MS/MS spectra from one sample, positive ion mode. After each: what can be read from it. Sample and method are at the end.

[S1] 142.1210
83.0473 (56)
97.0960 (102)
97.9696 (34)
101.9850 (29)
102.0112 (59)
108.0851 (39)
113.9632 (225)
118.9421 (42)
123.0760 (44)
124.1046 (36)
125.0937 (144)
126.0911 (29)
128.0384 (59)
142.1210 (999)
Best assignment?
Losses from the precursor: NH3 to 125.0937, C3H9N to 83.0473. It comes off at 2.0 min.

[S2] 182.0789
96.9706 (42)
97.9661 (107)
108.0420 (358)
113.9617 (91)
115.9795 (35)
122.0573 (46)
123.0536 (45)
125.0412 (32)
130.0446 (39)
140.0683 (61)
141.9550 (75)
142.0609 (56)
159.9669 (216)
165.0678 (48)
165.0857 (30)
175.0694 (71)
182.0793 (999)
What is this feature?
Tentative composition C7H13NNaO3+. It comes off at 2.0 min.

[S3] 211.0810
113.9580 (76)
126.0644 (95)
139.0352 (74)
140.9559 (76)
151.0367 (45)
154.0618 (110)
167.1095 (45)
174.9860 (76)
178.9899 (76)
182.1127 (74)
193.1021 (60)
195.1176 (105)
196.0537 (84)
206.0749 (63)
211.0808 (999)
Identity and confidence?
Composition C8H11N4O3+; not identified further. This scan alone may not settle the call. It comes off at 2.2 min.

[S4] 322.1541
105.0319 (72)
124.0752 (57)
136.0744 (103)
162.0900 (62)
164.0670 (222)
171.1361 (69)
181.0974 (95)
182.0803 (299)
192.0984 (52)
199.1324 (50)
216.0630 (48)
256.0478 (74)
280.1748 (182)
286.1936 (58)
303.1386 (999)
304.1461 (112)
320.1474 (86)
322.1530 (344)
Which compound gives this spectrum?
Tentative composition C19H20N3O2+. This scan alone may not settle the call. It comes off at 2.2 min.

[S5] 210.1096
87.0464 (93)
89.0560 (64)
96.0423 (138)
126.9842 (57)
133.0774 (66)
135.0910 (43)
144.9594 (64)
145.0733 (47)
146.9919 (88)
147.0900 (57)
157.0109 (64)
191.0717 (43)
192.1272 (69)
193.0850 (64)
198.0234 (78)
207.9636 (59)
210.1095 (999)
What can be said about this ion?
Tentative composition C9H17NNaO3+. This ion alone may not settle the call. It comes off at 2.2 min.

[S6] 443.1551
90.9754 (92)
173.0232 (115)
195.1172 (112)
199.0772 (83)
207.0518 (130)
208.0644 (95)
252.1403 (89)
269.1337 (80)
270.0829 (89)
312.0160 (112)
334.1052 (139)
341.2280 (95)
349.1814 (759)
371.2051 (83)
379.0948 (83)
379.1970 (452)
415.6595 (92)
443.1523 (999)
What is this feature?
Tentative composition C20H27O11+. This ion alone may not settle the call. It comes off at 2.3 min.

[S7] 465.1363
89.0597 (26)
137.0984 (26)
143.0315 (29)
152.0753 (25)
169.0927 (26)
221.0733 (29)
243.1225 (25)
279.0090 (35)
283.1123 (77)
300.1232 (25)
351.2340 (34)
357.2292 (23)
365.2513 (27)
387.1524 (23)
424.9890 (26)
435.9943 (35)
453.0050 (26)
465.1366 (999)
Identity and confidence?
Tentative composition C20H26NaO11+. This scan alone may not settle the call. It comes off at 2.3 min.

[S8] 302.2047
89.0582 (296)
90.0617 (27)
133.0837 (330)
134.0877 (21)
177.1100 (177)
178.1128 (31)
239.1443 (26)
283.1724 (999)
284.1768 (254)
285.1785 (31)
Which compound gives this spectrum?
Reads as magnesium adduct ion (MgC16H31O2Na+). Confidence 0.53. It comes off at 2.3 min.

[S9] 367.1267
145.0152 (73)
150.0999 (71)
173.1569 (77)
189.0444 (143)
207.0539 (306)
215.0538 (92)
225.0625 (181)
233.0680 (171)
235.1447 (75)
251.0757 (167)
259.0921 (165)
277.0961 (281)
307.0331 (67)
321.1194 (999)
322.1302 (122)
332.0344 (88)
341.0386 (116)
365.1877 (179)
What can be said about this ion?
Tentative composition C20H19N2O5+. This scan alone may not settle the call. It comes off at 2.3 min.

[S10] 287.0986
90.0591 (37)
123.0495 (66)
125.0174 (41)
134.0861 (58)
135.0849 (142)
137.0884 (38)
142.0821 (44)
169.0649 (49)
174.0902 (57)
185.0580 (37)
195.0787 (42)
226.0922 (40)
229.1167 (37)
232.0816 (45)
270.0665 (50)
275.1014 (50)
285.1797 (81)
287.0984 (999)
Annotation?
Tentative composition C13H16N2NaO4+. This ion alone may not settle the call. It comes off at 2.3 min.

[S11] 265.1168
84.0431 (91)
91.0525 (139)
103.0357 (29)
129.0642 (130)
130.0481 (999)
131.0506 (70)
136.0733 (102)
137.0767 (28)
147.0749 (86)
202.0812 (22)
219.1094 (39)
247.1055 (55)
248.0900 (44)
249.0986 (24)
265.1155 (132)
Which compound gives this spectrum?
Tentative composition C13H17N2O4+. This scan alone may not settle the call. Much of the strong signal is not assigned to this ion. It comes off at 2.3 min.

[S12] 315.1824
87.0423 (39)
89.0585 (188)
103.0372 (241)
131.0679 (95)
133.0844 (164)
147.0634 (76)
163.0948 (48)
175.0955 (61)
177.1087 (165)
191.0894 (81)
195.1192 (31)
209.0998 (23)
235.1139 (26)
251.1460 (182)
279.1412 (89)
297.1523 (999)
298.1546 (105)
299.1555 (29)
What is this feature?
Reads as magnesium adduct ion (MgC15H31O3S+). Confidence 0.50. It comes off at 2.3 min.

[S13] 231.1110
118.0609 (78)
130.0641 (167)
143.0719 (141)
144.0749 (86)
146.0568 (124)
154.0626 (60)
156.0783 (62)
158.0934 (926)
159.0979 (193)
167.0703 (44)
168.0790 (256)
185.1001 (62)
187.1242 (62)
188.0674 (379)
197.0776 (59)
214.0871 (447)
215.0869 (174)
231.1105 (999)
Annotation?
Tentative composition C11H16N2NaO2+. This scan alone may not settle the call. Confidence 0.68. It comes off at 2.4 min.
Fragment ions: m/z 130.0641 C9H8N+; m/z 143.0719 C10H9N+•; m/z 146.0568 C7H9NNaO+ (C4H7NO lost); m/z 154.0626 C9H9NNa+ (C2H7NO2 lost); m/z 156.0783 C9H11NNa+ (C2H5NO2 lost); m/z 158.0934 C9H13NNa+ (C2H3NO2 lost); m/z 168.0790 C10H11NNa+ (CH5NO2 lost); m/z 188.0674 C9H11NNaO2+ (C2H5N lost); m/z 231.1105 precursor

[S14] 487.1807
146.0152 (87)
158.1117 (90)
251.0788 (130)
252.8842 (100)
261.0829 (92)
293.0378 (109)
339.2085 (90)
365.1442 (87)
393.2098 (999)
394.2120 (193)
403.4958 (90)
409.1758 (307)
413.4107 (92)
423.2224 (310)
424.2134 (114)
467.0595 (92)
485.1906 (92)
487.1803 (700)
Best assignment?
Tentative composition C21H28N4NaO8+. This ion alone may not settle the call. Much of the strong signal is not assigned to this ion. It comes off at 2.4 min.

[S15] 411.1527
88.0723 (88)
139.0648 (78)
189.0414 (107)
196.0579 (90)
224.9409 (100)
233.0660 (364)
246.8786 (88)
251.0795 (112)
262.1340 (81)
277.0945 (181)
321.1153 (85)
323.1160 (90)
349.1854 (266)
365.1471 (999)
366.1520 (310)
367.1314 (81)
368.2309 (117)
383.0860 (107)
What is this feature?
Tentative composition C22H23N2O6+. This scan alone may not settle the call. Confidence 0.73. It comes off at 2.5 min.
Chance of each structure for C22H22N2O6 [M+H]+: COc1cccc(C2NC(C)(C(=O)O)C3C(=O)N(Cc4ccccc4)C(=O)C23)c1O: 0.12; COc1cccc(C2NC(Cc3ccccc3)(C(=O)O)C3C(=O)N(C)C(=O)C23)c1O: 0.12; CCC1(C(=O)O)NC(c2cccc(OC)c2O)C2C(=O)N(c3ccccc3)C(=O)C21: 0.08; other: 0.68
Fragment ions: m/z 189.0414 C10H7NO3+•; m/z 251.0795 C15H11N2O2+; m/z 277.0945 C14H15NO5+•; m/z 365.1471 C21H21N2O4+ (CH2O2 lost)

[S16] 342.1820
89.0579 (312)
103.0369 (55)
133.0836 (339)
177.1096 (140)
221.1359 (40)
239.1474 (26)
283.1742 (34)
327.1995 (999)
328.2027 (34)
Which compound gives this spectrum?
Reads as magnesium adduct ion (MgC18H28N3S+). Confidence 0.64. It comes off at 2.5 min.

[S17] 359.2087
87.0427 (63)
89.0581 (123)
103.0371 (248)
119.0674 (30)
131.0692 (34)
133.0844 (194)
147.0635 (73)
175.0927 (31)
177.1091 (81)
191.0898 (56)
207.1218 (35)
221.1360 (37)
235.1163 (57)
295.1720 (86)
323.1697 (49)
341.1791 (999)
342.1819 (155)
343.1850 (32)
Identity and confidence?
Reads as magnesium adduct ion (MgC17H35O4S+). Confidence 0.81. It comes off at 2.5 min.

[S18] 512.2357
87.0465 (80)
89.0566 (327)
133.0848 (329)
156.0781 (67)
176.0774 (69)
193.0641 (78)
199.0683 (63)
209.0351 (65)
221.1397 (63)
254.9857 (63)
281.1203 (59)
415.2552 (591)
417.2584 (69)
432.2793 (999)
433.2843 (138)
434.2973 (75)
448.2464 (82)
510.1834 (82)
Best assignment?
Tentative composition C18H42NO13S+. It comes off at 2.5 min.

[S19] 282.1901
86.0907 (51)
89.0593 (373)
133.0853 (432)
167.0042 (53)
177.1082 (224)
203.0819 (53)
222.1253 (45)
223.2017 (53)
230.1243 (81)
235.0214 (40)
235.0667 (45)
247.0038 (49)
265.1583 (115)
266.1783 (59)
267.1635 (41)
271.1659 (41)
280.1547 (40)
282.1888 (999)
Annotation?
Tentative composition C12H28NO6+. It comes off at 2.5 min.

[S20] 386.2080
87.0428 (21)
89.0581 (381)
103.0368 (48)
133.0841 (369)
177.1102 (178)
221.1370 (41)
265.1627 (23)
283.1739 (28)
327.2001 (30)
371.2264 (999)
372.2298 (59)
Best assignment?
Reads as magnesium adduct ion (MgC13H34N2O9+). This scan alone may not settle the call. Confidence 0.70. It comes off at 2.6 min.

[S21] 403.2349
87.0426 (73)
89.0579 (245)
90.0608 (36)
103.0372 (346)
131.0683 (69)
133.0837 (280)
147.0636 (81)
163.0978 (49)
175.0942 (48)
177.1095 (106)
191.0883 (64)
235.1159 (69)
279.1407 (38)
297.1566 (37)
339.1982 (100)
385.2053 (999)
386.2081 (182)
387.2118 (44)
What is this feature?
Reads as magnesium adduct ion (MgC14H36N4O6Na+). Confidence 0.73. It comes off at 2.6 min.

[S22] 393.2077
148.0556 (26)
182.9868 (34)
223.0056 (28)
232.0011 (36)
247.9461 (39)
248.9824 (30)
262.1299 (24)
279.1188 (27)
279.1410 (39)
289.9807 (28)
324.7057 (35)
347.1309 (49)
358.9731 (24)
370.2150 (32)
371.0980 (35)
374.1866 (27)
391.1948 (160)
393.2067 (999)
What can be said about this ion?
Tentative composition C16H34NaO9+. This ion alone may not settle the call. It comes off at 2.7 min.

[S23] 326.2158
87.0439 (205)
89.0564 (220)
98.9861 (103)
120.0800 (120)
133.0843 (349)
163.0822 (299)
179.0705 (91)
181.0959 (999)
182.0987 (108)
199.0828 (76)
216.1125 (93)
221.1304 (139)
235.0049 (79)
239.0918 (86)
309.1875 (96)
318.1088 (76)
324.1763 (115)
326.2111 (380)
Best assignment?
Tentative composition C14H32NO7+. This scan alone may not settle the call. It comes off at 2.8 min.

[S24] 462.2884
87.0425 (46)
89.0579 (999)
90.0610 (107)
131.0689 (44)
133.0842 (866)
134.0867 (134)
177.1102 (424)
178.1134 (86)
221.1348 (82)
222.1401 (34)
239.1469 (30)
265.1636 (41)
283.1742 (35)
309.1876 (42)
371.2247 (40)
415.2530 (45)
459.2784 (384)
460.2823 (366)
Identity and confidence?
Tentative composition C19H44NO11+. This scan alone may not settle the call. Much of the strong signal is not assigned to this ion. It comes off at 2.8 min.

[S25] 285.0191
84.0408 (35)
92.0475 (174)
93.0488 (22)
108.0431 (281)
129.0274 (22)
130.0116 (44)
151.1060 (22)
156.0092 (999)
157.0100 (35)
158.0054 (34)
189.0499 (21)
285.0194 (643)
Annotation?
[M+H]+ of C10H9ClN4O2S; best candidate, uncertain: Sulfachloropyridazine, Nc1ccc(S(=O)(=O)Nc2ccc(Cl)nn2)cc1. This scan alone may not settle the call. Confidence 0.51. It comes off at 2.9 min.
Chance of each structure for C10H9ClN4O2S [M+H]+: Sulfachloropyridazine, Nc1ccc(S(=O)(=O)Nc2ccc(Cl)nn2)cc1: 0.51; Sulfaclozine, Nc1ccc(S(=O)(=O)Nc2cncc(Cl)n2)cc1: 0.30; other: 0.19
Fragment ions: m/z 108.0431 C4H4N4+•; m/z 285.0194 precursor

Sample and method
Organism or sample type: Homo sapiens
MS platform: maXis impact HD
Extract: 90% ethanol-water
Method: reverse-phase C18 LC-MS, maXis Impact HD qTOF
Material: stool (fecal swab)
Project: American Gut Phase 1 - Metabolomics
Keywords: human, stool, fecal, metabolome
